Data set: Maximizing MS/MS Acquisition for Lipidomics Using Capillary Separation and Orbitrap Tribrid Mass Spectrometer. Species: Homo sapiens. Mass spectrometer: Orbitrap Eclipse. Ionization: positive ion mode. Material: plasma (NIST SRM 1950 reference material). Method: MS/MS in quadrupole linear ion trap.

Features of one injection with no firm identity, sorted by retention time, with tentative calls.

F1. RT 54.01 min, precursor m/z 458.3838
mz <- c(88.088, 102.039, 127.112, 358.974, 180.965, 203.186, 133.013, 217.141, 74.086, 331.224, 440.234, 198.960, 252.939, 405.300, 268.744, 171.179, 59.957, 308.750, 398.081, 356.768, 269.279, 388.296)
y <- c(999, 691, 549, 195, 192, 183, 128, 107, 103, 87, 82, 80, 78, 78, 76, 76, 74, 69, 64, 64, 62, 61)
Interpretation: Tentative composition C26H52NO5+. (p = 0.59).
Peak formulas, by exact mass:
  127.112 C8H15O+
  133.013 C4H5O5+

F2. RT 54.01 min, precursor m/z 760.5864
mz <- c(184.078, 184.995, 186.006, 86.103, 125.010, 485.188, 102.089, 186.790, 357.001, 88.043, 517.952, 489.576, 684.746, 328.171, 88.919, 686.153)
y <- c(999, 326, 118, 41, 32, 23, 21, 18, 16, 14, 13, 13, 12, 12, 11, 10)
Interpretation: The ion is C42H83NO8P+. Some main peaks are unassigned, so the spectrum may be mixed.

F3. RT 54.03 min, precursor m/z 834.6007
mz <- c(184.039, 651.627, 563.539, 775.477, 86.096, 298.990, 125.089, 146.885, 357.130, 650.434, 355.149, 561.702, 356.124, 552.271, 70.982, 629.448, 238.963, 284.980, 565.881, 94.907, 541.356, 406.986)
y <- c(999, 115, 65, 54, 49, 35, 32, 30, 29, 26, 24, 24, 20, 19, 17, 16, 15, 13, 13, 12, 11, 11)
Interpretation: C48H85NO8P+; most likely C48H84NO8P as [M+H]+. No structure assigned. Likely class: Glycerophospholipids. This scan alone may not settle the call. (p = 0.88).
Peak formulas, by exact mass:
  86.096 C5H12N+
  184.039 C11H6NO2+
  563.539 C37H71O3+

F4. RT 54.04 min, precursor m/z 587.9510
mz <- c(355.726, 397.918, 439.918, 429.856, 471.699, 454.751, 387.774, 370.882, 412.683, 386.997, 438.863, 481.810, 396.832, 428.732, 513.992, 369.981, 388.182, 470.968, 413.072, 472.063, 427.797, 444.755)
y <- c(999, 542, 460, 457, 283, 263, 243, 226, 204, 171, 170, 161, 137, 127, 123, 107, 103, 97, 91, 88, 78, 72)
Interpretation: Likely inorganic or metal-containing ion. (p = 0.65)

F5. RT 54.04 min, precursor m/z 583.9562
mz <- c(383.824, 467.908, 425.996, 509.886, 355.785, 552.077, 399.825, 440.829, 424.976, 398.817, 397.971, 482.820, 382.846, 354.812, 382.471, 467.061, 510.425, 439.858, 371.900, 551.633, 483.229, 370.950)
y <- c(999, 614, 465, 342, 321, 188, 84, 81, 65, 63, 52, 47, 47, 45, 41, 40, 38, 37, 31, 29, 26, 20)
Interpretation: Likely inorganic or metal-containing ion. (p = 0.65)

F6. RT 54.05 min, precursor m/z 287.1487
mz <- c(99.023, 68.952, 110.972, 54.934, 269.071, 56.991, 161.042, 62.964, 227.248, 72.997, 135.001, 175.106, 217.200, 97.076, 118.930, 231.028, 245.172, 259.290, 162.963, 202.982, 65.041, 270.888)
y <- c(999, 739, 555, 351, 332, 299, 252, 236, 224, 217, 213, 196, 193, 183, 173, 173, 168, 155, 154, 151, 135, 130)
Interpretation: No annotation.

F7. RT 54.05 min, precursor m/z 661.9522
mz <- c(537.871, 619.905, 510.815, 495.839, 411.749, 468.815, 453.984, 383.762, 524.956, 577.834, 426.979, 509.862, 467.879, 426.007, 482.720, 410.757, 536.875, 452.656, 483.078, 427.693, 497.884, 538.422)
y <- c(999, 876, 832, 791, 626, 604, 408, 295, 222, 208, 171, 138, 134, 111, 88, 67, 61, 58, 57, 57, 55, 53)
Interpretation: Likely inorganic or metal-containing ion. (p = 0.65)

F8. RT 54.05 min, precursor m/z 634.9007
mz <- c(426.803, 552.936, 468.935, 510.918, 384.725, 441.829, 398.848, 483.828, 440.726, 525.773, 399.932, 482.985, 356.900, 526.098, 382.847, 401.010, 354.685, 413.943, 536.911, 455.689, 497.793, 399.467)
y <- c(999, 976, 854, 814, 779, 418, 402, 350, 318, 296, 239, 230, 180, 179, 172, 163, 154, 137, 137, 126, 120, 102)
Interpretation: Likely inorganic or metal-containing ion. (p = 0.65)

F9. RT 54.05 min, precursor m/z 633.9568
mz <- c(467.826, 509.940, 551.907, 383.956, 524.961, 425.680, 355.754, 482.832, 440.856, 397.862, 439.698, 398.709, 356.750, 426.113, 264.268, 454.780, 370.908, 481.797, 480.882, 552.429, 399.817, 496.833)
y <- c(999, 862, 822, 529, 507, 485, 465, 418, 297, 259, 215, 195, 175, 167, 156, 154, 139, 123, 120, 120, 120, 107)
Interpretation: Likely inorganic or metal-containing ion. (p = 0.65)

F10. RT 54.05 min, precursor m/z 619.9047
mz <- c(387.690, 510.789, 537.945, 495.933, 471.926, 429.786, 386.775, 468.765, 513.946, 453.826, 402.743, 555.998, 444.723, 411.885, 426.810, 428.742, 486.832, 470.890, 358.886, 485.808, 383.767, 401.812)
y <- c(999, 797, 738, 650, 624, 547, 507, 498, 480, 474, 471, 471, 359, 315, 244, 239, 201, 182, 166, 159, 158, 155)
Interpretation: Likely inorganic or metal-containing ion. (p = 0.65)

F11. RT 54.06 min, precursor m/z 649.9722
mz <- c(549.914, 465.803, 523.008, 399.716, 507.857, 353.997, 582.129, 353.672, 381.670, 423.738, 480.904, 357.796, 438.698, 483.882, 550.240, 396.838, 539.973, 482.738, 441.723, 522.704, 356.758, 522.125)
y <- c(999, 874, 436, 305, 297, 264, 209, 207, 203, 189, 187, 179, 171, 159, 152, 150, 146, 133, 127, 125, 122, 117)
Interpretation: Likely inorganic or metal-containing ion. (p = 0.65)

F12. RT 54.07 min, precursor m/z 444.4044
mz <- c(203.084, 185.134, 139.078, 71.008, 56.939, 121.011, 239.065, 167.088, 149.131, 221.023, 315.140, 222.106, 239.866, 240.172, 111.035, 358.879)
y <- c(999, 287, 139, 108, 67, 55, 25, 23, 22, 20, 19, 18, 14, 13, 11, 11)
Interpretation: Tentative composition C26H54NO4+.

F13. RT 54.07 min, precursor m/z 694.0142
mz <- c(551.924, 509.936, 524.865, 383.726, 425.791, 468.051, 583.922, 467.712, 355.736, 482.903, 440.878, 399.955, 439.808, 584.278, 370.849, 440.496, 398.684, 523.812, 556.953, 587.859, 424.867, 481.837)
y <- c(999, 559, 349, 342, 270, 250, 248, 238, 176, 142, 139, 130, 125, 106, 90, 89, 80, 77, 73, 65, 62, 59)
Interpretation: Likely inorganic or metal-containing ion. (p = 0.65)

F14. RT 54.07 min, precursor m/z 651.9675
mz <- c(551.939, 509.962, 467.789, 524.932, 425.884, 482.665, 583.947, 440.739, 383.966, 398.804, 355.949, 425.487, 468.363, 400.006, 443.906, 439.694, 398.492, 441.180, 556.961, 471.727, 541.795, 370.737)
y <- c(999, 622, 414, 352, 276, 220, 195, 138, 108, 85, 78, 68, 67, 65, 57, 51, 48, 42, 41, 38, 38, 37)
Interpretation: Likely inorganic or metal-containing ion. (p = 0.65)

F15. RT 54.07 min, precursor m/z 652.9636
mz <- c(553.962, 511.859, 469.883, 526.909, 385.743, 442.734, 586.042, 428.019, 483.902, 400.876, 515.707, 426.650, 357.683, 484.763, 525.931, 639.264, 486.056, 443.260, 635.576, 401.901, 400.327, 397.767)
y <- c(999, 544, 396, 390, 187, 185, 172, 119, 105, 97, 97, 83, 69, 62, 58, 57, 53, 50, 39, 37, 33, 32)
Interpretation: Likely inorganic or metal-containing ion. (p = 0.65)

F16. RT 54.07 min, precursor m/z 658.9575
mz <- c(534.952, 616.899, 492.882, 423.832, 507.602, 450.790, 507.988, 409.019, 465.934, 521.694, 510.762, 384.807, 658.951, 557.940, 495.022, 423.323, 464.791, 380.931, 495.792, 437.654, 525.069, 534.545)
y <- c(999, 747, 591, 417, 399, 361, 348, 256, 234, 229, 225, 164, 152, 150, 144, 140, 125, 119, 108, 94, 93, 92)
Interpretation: Likely inorganic or metal-containing ion. (p = 0.65)

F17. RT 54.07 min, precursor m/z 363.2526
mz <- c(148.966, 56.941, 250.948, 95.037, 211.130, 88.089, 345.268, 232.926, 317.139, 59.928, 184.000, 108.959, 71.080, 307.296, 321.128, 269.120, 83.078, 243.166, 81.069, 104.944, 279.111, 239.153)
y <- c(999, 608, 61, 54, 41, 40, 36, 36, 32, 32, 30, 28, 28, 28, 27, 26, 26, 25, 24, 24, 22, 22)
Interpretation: Tentative composition C22H35O4+. This scan alone may not settle the call. Some main peaks are unassigned, so the spectrum may be mixed.

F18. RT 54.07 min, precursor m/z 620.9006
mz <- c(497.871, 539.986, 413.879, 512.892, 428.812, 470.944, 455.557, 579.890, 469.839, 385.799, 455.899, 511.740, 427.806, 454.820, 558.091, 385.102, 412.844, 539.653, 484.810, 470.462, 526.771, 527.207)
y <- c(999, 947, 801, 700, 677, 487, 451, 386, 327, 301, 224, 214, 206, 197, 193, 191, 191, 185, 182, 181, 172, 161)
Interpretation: Likely inorganic or metal-containing ion. (p = 0.65)

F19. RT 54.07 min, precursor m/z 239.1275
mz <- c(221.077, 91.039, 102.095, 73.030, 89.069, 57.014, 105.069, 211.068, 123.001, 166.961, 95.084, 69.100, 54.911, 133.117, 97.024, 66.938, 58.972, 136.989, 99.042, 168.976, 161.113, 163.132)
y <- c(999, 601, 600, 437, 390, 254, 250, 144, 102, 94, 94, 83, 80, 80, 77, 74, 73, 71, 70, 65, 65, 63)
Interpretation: Tentative composition C13H19O4+. Another ion of the same compound would help confirm this.

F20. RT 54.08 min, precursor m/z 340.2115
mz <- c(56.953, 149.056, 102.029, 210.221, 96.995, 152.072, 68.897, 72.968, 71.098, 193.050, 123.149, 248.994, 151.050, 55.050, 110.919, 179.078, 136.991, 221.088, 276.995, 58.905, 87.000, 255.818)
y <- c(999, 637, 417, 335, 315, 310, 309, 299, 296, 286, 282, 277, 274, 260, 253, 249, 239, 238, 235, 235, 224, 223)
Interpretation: Tentative composition C18H30NO5+.

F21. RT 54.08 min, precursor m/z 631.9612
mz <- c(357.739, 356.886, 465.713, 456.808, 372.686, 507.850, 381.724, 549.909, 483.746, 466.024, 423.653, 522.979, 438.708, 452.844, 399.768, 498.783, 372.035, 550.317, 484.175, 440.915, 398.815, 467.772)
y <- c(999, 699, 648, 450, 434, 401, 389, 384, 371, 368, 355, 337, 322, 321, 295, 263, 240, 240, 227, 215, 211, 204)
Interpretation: Likely inorganic or metal-containing ion. (p = 0.65)

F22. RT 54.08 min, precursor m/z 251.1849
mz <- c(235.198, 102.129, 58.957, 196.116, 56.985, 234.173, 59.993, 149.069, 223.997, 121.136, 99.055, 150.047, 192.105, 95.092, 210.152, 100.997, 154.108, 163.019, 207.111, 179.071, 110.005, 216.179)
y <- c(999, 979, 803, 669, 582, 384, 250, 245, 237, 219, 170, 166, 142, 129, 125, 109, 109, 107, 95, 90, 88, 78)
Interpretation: Tentative composition C12H27O5+. Another ion of the same compound would help confirm this. Some main peaks are unassigned, so the spectrum may be mixed.
